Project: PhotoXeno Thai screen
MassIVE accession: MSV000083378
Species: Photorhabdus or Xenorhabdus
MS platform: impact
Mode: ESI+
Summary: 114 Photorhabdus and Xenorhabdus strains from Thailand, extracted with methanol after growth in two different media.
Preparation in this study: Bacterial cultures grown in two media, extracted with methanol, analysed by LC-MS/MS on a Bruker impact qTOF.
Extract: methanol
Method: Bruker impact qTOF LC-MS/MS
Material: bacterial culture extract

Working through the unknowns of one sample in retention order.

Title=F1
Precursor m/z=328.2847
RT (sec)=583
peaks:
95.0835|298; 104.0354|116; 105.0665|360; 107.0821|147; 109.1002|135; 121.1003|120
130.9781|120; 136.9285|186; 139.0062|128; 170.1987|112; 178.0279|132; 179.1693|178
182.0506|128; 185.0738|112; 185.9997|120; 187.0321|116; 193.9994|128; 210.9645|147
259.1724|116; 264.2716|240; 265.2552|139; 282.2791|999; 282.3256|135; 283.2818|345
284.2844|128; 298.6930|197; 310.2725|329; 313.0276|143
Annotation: Tentative composition C19H38NO3+. Some main peaks are unassigned, so the spectrum may be mixed.

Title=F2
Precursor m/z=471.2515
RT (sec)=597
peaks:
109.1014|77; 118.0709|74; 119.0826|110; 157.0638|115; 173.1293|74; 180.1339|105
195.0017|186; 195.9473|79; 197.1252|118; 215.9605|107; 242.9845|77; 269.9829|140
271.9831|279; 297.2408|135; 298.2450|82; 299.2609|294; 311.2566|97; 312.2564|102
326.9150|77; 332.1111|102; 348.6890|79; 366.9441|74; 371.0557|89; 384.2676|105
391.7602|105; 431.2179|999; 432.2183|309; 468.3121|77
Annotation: Fragments with one fitting formula: 109.1014 C8H13+.

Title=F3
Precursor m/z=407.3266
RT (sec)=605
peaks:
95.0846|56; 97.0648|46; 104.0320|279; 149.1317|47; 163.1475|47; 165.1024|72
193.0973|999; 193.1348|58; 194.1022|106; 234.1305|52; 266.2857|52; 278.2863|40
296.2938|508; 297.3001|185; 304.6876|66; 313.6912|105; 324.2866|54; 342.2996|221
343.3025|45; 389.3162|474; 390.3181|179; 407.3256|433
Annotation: Mass differences fit H2O to 389.3162. Candidate ion formulas, none certain: C24H43N2O3+ (score 0.78, explains 86%). Top candidate: [M+H]+ of C24H42N2O3. If C24H43N2O3+: assigned ions: 389.3162 C24H41N2O2+, 342.2996 C20H40NO3+, 324.2866 C20H38NO2+, 296.2938 C19H38NO+, 266.2857 C18H36N+, 193.0973 C10H13N2O2+, 165.1024 C9H13N2O+, 163.1475 C12H19+, 149.1317 C11H17+, 104.0320 C3H6NO3+, 97.0648 C6H9O+, 95.0846 C7H11+.

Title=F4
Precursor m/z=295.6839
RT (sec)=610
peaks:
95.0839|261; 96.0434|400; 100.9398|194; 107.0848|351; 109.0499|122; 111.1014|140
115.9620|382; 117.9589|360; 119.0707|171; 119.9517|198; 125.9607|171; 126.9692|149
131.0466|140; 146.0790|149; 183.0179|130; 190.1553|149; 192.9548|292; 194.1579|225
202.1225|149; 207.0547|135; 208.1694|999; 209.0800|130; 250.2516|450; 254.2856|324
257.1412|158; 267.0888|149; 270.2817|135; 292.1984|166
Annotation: No annotation.

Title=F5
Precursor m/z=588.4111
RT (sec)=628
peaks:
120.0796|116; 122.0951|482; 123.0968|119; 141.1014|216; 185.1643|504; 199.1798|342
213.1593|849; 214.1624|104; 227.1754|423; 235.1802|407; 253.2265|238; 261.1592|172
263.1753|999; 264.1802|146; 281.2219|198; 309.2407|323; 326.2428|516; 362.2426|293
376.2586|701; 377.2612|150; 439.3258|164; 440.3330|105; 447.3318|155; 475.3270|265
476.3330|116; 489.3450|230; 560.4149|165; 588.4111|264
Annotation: Tentative composition C30H55N5NaO5+. Another ion of the same compound would help confirm this.
Assigned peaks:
  141.1014: C7H13N2O+
  185.1643: C10H21N2O+
  199.1798: C11H23N2O+
  235.1802: C14H23N2O+
  489.3450: C27H45N4O4+ (loss of C3H10NNaO)
  560.4149: C29H55N5NaO4+ (loss of CO)
  588.4111: precursor

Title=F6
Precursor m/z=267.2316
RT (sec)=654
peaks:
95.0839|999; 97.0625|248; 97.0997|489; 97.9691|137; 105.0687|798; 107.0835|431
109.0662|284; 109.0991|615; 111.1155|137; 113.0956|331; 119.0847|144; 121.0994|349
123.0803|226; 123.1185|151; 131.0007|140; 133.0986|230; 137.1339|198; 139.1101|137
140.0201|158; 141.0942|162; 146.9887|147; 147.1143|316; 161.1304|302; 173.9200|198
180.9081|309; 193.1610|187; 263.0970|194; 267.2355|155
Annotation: Tentative composition C17H31O2+.
Assigned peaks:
  95.0839: C7H11+
  97.0625: C6H9O+
  97.0997: C7H13+
  105.0687: C8H9+
  107.0835: C8H11+
  109.0991: C8H13+
  111.1155: C8H15+
  113.0956: C7H13O+
  119.0847: C9H11+
  121.0994: C9H13+
  123.0803: C8H11O+
  133.0986: C10H13+
  139.1101: C9H15O+

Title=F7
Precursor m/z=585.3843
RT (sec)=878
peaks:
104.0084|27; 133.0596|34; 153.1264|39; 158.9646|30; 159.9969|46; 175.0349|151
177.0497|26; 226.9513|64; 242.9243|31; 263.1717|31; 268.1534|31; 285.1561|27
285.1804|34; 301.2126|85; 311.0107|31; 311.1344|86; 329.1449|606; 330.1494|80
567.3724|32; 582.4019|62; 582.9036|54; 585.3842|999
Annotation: Candidate ion formulas, none certain: C32H54N2NaO6+ (score 0.12, explains 82%).
